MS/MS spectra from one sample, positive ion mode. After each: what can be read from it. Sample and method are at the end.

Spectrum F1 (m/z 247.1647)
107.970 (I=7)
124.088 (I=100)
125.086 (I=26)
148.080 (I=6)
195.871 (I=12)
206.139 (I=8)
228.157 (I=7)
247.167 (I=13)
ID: Best ion formula, uncertain: C12H19N6+. This scan alone may not settle the call. RT = 337 s

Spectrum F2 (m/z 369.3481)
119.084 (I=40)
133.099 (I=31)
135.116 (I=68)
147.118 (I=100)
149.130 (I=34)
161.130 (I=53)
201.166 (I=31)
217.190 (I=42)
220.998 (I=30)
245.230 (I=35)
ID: Tentative formulas, best first: C22H45N2O2+, score 0.19; C27H45+, score 0.14. RT = 343 s

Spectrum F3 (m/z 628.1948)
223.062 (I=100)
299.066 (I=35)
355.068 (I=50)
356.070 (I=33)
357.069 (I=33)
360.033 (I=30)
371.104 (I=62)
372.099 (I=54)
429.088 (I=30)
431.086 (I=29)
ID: Reads as siloxane background ion. This scan alone may not settle the call. RT = 345 s

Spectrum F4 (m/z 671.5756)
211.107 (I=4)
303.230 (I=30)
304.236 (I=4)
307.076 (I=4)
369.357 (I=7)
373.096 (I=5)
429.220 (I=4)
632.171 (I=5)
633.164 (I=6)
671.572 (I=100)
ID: Tentatively the lipid CE 20:5 (C47H74O2, [M+H]+). RT = 346 s

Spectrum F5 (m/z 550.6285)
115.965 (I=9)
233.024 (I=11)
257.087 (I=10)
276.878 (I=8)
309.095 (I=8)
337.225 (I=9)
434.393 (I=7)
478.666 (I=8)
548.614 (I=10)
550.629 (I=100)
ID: Best ion formula, uncertain: C38H80N+. RT = 349 s

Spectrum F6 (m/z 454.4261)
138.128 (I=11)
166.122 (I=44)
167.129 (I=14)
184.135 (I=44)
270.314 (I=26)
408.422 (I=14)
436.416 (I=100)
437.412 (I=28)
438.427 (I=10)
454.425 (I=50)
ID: [M+H]+ of C28H55NO3; a weak lead is 10-(octadecylamino)-10-oxodecanoic acid, CCCCCCCCCCCCCCCCCCNC(=O)CCCCCCCCC(=O)O or something close to it. Likely class: Fatty Acyls. RT = 353 s.
Ranked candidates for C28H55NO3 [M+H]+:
  65% 10-(octadecylamino)-10-oxodecanoic acid, CCCCCCCCCCCCCCCCCCNC(=O)CCCCCCCCC(=O)O
  35% other
Peak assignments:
  138.128: C9H16N+
  166.122: C10H16NO+
  270.314: C18H40N+
  408.422: C27H54NO+ (CH2O2 lost)
  436.416: C28H54NO2+ (H2O lost)
  454.425: precursor

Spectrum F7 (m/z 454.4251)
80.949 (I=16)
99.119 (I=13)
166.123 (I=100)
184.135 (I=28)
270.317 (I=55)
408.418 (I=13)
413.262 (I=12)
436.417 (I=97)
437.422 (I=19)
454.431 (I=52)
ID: Losses from the precursor: CH2O2 to 408.418. Tentative formulas, best first: C28H56NO3+, score 0.93. If right, neutral C28H55NO3, [M+H]+. Assuming C28H56NO3+: assigned ions: 436.417 C28H54NO2+, 408.418 C27H54NO+, 270.317 C18H40N+, 166.123 C10H16NO+. RT = 354 s

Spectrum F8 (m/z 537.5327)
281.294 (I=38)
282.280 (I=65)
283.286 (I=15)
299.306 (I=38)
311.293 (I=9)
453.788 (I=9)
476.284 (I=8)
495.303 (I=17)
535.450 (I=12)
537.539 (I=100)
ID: [M+H]+ of C34H68N2O2; a weak lead is N-[2-(hexadecanoylamino)ethyl]hexadecanamide, CCCCCCCCCCCCCCCC(=O)NCCNC(=O)CCCCCCCCCCCCCCC or something close to it. Likely class: Fatty Acyls. This scan alone may not settle the call. RT = 358 s.
Ranked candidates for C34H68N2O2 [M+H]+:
  63% N-[2-(hexadecanoylamino)ethyl]hexadecanamide, CCCCCCCCCCCCCCCC(=O)NCCNC(=O)CCCCCCCCCCCCCCC
  37% other
Peak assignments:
  281.294: C18H37N2+
  282.280: C18H36NO+
  299.306: C18H39N2O+
  311.293: C20H39O2+
  537.539: precursor

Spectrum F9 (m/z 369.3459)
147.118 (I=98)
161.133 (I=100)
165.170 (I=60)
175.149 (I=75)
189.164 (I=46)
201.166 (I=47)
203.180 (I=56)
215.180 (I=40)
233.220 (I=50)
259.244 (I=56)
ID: Unassigned. RT = 358 s

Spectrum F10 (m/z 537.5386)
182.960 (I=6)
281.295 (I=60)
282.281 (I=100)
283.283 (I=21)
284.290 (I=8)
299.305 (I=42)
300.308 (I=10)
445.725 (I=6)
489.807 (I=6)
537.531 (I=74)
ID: Composition C34H69N2O2+; not identified further. This scan alone may not settle the call. RT = 359 s

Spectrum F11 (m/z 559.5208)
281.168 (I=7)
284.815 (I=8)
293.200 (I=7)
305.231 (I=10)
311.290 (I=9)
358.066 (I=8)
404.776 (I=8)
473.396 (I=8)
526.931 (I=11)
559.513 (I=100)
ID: Best ion formula, uncertain: C34H68N2NaO2+. Another ion of the same compound would help confirm this. RT = 359 s

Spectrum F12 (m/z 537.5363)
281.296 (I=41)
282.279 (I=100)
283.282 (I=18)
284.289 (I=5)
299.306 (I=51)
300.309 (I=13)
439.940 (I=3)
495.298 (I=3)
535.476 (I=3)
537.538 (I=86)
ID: [M+H]+ of C34H68N2O2; a weak lead is N-[2-(hexadecanoylamino)ethyl]hexadecanamide, CCCCCCCCCCCCCCCC(=O)NCCNC(=O)CCCCCCCCCCCCCCC or something close to it. Likely class: Fatty Acyls. RT = 360 s.
Ranked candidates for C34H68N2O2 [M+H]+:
  66% N-[2-(hexadecanoylamino)ethyl]hexadecanamide, CCCCCCCCCCCCCCCC(=O)NCCNC(=O)CCCCCCCCCCCCCCC
  34% other
Peak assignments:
  281.296: C18H37N2+
  282.279: C18H36NO+
  299.306: C18H39N2O+
  537.538: precursor

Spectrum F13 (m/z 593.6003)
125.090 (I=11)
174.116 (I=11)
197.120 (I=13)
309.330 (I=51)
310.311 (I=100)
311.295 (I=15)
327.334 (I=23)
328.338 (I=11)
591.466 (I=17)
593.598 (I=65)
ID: Best ion formula, uncertain: C38H77N2O2+. This scan alone may not settle the call. RT = 366 s.
Ranked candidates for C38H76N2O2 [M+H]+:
  27% CCCCCCCCCCCCCCCCCC(=O)NCCNC(=O)CCCCCCCCCCCCCCCCC
  5% CC(C)CCCCCCCCCCCCCCC(=O)NCCNC(=O)CCCCCCCCCCCCCCC(C)C
  68% other
Peak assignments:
  310.311: C20H40NO+
  311.295: C20H39O2+
  327.334: C20H43N2O+
  593.598: precursor

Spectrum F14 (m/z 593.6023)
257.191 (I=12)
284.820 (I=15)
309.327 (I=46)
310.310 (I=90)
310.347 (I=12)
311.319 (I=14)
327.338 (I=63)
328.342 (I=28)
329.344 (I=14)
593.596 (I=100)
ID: Best ion formula, uncertain: C38H77N2O2+. This scan alone may not settle the call. RT = 367 s.
Ranked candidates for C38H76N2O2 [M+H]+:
  25% CCCCCCCCCCCCCCCCCC(=O)NCCNC(=O)CCCCCCCCCCCCCCCCC
  3% CC(C)CCCCCCCCCCCCCCC(=O)NCCNC(=O)CCCCCCCCCCCCCCC(C)C
  72% other
Peak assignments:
  309.327: C20H41N2+
  310.310: C20H40NO+
  310.347: C21H44N+
  327.338: C20H43N2O+
  593.596: precursor

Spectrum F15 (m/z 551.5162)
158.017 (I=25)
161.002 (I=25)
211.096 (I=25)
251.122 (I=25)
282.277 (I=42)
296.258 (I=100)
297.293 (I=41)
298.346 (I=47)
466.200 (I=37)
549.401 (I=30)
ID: Tentative formulas, best first: C34H67N2O3+, score 0.10. RT = 367 s

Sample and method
Source: Homo sapiens
Instrument: maXis
Dataset: DrugMetabolism
